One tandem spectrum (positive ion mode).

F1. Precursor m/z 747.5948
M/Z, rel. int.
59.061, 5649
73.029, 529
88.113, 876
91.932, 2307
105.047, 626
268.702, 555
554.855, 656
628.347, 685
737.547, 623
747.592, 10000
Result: Ion formula probably C42H84O8P+. This scan alone may not settle the call. Observed at 6.5 min.

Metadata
Sample origin: Homo sapiens
Mass spectrometer: Q-Exactive
Preparation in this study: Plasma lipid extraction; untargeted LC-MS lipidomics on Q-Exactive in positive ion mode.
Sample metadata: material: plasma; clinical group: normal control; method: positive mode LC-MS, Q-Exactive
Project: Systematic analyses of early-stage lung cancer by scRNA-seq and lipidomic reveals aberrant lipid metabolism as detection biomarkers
